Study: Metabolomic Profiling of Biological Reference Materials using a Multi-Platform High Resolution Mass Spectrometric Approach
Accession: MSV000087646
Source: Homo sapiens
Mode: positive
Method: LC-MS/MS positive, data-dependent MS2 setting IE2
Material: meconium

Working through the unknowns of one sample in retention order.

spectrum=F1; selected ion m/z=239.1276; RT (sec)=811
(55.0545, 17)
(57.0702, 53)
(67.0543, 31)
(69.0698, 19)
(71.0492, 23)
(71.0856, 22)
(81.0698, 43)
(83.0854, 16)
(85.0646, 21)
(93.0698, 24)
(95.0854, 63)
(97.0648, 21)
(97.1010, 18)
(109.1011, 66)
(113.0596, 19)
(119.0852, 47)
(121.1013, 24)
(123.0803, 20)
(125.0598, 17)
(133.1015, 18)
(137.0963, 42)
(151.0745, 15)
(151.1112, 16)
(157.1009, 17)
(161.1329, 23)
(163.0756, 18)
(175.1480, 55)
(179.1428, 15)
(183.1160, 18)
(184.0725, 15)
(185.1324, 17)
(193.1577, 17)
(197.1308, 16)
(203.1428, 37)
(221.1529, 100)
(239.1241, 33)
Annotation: Tentative composition C13H19O4+.

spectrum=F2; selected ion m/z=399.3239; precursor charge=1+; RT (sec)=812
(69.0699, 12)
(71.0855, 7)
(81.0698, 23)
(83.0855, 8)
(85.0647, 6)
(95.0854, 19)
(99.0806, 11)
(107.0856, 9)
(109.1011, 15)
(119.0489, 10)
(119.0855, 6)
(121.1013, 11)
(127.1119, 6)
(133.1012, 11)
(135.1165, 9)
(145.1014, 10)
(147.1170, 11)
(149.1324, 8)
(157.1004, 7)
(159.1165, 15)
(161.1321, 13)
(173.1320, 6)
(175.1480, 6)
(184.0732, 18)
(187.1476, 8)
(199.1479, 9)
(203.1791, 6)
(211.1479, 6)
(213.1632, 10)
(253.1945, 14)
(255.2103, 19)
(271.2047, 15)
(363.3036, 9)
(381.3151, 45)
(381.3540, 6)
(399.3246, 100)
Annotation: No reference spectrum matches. No confident formula. Mass differences fit 2 H2O to 363.3036. Low-mass fragments fit 161.1321 C12H17+, 159.1165 C12H15+, 109.1011 C8H13+, 95.0854 C7H11+, 81.0698 C6H9+.

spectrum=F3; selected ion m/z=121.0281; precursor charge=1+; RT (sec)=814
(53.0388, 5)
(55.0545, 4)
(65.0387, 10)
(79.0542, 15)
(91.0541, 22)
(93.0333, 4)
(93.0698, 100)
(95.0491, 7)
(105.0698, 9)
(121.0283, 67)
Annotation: Composition C7H5O2+; not identified further.

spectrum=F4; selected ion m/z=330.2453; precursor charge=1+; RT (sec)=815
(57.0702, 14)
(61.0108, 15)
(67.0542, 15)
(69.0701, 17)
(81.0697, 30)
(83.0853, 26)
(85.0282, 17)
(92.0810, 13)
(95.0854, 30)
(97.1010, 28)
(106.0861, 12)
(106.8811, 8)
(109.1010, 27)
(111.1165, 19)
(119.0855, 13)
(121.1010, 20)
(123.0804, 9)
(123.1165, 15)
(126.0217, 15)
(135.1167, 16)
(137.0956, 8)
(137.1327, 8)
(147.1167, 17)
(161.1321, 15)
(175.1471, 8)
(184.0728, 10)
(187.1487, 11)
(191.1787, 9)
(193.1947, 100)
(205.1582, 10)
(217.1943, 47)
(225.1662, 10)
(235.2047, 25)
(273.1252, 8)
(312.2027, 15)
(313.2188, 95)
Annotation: Tentative composition C18H36NO2S+.

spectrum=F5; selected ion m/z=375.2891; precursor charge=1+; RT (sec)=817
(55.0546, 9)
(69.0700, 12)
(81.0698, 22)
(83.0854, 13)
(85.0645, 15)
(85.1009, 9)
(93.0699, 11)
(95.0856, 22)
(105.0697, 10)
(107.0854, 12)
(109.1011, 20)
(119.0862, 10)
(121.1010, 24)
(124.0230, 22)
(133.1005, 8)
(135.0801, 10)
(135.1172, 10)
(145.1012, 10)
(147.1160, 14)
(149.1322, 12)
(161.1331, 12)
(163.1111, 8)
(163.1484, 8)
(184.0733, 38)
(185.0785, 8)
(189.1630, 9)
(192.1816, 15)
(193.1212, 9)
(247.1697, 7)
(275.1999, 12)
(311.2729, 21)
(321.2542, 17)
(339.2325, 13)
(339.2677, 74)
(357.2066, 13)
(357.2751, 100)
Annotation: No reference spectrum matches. No confident formula. Mass differences fit 2 H2O to 339.2677, CH2O2 + H2O to 311.2729. Low-mass fragments fit 121.1010 C9H13+, 109.1011 C8H13+, 95.0856 C7H11+, 85.0645 C5H9O+, 81.0698 C6H9+.

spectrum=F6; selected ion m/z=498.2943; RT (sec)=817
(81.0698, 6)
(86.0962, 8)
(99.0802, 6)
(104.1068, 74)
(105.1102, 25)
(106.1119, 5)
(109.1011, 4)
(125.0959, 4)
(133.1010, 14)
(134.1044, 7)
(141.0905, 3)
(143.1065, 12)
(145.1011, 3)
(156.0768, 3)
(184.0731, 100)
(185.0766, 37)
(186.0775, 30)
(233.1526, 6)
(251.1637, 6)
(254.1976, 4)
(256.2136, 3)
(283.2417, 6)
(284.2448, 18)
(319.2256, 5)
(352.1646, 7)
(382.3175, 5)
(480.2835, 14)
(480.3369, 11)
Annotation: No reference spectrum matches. No confident formula. Mass differences fit H2O to 480.2835. Low-mass fragments fit 143.1065 C8H15O2+, 133.1010 C10H13+, 104.1068 C5H14NO+, 99.0802 C6H11O+, 86.0962 C5H12N+.

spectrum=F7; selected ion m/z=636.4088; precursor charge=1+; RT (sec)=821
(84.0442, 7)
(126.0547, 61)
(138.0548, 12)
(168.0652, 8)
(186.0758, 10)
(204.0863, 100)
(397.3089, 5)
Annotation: Tentative composition C35H58NO9+. Another ion of the same compound would help confirm this.

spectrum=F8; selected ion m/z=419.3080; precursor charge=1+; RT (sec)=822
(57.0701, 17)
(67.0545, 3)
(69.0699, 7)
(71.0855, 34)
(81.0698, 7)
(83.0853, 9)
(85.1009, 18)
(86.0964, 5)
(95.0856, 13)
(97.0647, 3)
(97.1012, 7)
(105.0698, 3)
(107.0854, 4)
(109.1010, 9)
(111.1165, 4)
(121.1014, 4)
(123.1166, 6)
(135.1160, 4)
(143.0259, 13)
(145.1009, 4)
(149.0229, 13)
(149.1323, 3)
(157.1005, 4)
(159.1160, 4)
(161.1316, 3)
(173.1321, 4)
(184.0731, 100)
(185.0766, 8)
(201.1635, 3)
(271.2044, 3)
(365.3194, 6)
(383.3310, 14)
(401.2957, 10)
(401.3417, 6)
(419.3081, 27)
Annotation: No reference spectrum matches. No confident formula. Mass differences fit HCl to 383.3310. Low-mass fragments fit 95.0856 C7H11+, 85.1009 C6H13+, 83.0853 C6H11+, 71.0855 C5H11+, 57.0701 C4H9+.

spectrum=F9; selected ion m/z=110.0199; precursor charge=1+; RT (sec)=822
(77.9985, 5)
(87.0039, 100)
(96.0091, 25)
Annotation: Probably not a sample metabolite as such: magnesium adduct ion, MgC2H4N3O+.

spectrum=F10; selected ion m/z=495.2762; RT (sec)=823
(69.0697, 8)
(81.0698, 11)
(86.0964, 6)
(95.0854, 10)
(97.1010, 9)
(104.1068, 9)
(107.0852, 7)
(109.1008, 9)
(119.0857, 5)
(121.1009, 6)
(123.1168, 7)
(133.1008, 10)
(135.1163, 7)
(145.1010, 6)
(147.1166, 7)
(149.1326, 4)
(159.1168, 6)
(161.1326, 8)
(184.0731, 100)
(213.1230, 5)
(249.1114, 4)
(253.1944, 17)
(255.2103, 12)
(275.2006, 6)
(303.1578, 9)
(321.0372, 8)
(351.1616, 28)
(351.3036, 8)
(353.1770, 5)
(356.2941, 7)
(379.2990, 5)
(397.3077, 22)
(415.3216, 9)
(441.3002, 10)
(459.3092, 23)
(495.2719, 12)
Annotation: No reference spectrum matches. Tentative formulas, best first: C27H43O6S+ 0.52. Low-mass fragments fit 133.1008 C10H13+, 109.1008 C8H13+, 95.0854 C7H11+, 81.0698 C6H9+.

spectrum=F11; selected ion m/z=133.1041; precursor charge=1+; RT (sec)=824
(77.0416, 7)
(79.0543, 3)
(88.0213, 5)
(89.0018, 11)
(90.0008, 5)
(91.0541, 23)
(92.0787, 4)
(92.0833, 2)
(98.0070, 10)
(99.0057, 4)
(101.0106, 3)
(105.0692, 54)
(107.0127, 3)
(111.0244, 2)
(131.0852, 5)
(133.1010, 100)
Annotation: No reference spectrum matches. No confident formula. Mass differences fit C4H8 to 77.0416.

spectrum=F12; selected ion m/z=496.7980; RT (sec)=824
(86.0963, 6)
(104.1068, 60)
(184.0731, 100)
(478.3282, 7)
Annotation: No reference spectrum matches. No confident formula. Low-mass fragments fit 104.1068 C5H14NO+, 86.0963 C5H12N+.

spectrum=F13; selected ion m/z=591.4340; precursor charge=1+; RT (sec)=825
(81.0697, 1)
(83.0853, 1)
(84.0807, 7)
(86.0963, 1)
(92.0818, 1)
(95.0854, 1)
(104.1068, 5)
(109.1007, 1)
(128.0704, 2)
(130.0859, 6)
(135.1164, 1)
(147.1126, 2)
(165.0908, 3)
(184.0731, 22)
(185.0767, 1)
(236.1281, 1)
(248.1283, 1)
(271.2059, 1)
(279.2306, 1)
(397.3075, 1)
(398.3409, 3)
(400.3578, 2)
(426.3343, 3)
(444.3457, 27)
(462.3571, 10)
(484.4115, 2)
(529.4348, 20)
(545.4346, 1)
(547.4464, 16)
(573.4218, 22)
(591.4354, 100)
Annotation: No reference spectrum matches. No confident formula. Low-mass fragments fit 147.1126 C6H15N2O2+, 130.0859 C6H12NO2+, 128.0704 C6H10NO2+, 104.1068 C5H14NO+, 84.0807 C5H10N+.

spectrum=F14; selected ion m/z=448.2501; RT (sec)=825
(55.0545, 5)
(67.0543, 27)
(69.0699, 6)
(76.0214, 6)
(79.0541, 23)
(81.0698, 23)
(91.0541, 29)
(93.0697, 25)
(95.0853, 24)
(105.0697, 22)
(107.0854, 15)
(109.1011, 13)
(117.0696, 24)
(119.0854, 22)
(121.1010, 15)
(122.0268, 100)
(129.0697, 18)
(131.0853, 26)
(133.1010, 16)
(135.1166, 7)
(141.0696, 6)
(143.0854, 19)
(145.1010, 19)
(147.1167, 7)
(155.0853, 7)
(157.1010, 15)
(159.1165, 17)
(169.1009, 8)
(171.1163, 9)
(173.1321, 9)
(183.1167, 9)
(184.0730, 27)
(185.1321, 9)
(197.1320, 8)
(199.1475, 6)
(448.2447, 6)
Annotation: Peaks explained: 131.0853 C10H11+, 122.0268 C3H8NO2S+, 95.0853 C7H11+, 93.0697 C7H9+, 91.0541 C7H7+, 67.0543 C5H7+. Tentative composition C25H38NO4S+.

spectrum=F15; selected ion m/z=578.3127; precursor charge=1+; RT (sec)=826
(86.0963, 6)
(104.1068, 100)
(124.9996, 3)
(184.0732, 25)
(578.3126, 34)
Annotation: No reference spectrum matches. Tentative formulas, best first: C25H49NNaO12+ 0.24. Low-mass fragments fit 104.1068 C5H14NO+, 86.0963 C5H12N+.

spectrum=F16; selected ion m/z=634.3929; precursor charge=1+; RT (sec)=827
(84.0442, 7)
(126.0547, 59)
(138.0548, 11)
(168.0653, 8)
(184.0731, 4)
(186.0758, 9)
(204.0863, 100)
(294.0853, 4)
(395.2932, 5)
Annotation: Tentative composition C35H56NO9+.
Ranked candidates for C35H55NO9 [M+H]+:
  CC(=O)NC1C(OC2CCC3(C)C(CCC4C3CC(=O)C3(C)C4CC4OC5(CCC(C)CO5)C(C)C43)C2)OC(CO)C(O)C1O: 0.12
  CC(=O)NC1C(OC2CCC3(C)C(=CCC4C3CCC3(C)C4CC4OC5(CCC(C)CO5)C(C)C43O)C2)OC(CO)C(O)C1O (in silico): 0.06
  none of these: 0.82
